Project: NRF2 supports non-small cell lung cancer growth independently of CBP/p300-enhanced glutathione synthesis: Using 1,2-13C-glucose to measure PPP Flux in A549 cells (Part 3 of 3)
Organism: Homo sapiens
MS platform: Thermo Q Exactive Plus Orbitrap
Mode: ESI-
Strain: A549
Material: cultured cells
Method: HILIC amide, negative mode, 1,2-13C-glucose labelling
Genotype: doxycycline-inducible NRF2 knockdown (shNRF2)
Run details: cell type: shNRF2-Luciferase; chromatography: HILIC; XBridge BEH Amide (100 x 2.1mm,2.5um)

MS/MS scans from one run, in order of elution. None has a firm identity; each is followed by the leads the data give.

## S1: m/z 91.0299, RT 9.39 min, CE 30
intense, over 40%	91.030 [precursor]
faint, up to 10%	50.002 [C3N- (loss of C2H3N)]; 73.019
Result: C5H3N2-; most likely C5H4N2 as [M-H]-. No structure assigned. This scan alone may not settle the call.
Structure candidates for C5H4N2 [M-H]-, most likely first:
  Pyrrole-2-carbonitrile, N#Cc1ccc[nH]1: 0.21
  1H-pyrrole-3-carbonitrile, N#Cc1cc[nH]c1: 0.09
  none of these: 0.70

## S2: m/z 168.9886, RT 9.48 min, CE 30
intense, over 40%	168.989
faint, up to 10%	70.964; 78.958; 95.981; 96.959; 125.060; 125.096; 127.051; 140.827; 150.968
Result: Likely inorganic or metal-containing ion. This scan alone may not settle the call.

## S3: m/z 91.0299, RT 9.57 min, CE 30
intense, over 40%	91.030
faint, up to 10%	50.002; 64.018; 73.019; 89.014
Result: Ion formula C5H3N2-; adduct and structure open. This scan alone may not settle the call.

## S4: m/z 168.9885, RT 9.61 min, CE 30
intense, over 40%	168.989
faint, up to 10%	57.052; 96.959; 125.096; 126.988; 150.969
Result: Likely inorganic or metal-containing ion.

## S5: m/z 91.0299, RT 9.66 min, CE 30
intense, over 40%	91.030 [precursor]
faint, up to 10%	50.002 [C3N- (loss of C2H3N)]; 64.018 [C4H2N- (loss of HCN)]; 89.014
Result: C5H3N2-; most likely C5H4N2 as [M-H]-. No structure assigned.
Structure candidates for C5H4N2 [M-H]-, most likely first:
  Pyrrole-2-carbonitrile, N#Cc1ccc[nH]1: 0.14
  1H-pyrrole-3-carbonitrile, N#Cc1cc[nH]c1: 0.12
  none of these: 0.74

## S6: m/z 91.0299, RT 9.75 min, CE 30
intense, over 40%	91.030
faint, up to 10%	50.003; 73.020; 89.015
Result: Ion formula C5H3N2-; adduct and structure open. This scan alone may not settle the call.

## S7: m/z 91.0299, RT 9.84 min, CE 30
intense, over 40%	91.030 [precursor]
faint, up to 10%	50.002 [C3N- (loss of C2H3N)]; 89.014
Result: C5H3N2-; most likely C5H4N2 as [M-H]-. No structure assigned.
Structure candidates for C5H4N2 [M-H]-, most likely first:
  Pyrrole-2-carbonitrile, N#Cc1ccc[nH]1: 0.23
  1H-pyrrole-3-carbonitrile, N#Cc1cc[nH]c1: 0.08
  none of these: 0.69

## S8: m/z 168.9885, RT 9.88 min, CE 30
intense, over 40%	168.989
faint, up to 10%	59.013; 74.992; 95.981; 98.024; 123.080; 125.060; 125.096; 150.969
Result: Likely inorganic or metal-containing ion.

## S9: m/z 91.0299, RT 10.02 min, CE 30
intense, over 40%	91.030 [precursor]
faint, up to 10%	50.002 [C3N- (loss of C2H3N)]; 89.014
Result: C5H3N2-; most likely C5H4N2 as [M-H]-. No structure assigned.
Structure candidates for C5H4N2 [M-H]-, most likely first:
  Pyrrole-2-carbonitrile, N#Cc1ccc[nH]1: 0.23
  1H-pyrrole-3-carbonitrile, N#Cc1cc[nH]c1: 0.08
  none of these: 0.69

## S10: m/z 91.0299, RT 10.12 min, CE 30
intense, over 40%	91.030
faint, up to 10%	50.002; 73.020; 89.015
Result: Best ion formula, uncertain: C5H3N2-. This scan alone may not settle the call.

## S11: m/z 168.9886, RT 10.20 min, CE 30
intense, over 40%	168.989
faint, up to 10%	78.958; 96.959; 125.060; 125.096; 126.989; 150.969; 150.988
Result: Likely inorganic or metal-containing ion. This scan alone may not settle the call.

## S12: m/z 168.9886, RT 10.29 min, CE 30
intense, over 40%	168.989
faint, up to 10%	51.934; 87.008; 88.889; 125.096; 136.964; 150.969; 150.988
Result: Likely inorganic or metal-containing ion. This scan alone may not settle the call.

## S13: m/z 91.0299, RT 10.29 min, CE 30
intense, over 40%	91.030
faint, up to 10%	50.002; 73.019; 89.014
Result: Ion formula C5H3N2-; adduct and structure open. This scan alone may not settle the call.

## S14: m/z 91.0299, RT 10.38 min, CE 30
intense, over 40%	91.030 [precursor]
faint, up to 10%	50.002 [C3N- (loss of C2H3N)]; 89.014
Result: C5H3N2-; most likely C5H4N2 as [M-H]-. No structure assigned.
Structure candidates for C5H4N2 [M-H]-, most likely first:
  Pyrrole-2-carbonitrile, N#Cc1ccc[nH]1: 0.23
  1H-pyrrole-3-carbonitrile, N#Cc1cc[nH]c1: 0.08
  none of these: 0.69

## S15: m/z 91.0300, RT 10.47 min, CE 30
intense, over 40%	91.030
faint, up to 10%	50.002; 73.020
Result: Ion formula C5H3N2-; adduct and structure open. This scan alone may not settle the call.

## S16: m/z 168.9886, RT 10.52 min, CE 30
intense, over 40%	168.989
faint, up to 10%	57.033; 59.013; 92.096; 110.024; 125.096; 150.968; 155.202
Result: Likely inorganic or metal-containing ion. This scan alone may not settle the call.

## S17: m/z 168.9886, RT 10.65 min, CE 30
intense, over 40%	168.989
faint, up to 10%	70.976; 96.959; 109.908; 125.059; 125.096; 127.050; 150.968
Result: Likely inorganic or metal-containing ion. This scan alone may not settle the call.

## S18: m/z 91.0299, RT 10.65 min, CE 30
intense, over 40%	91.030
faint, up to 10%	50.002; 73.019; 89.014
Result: Best ion formula, uncertain: C5H3N2-. This scan alone may not settle the call.

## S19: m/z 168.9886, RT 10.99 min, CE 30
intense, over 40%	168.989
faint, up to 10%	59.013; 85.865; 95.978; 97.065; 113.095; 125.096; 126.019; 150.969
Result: Likely inorganic or metal-containing ion. This scan alone may not settle the call.

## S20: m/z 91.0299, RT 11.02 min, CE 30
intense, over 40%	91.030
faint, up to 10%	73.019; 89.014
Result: Best ion formula, uncertain: C5H3N2-. This scan alone may not settle the call.

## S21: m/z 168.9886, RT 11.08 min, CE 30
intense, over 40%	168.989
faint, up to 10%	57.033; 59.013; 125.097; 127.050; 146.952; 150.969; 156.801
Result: Likely inorganic or metal-containing ion. This scan alone may not settle the call.

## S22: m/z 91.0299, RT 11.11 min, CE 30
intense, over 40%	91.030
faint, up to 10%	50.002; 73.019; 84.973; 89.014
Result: Best ion formula, uncertain: C5H3N2-. This scan alone may not settle the call.
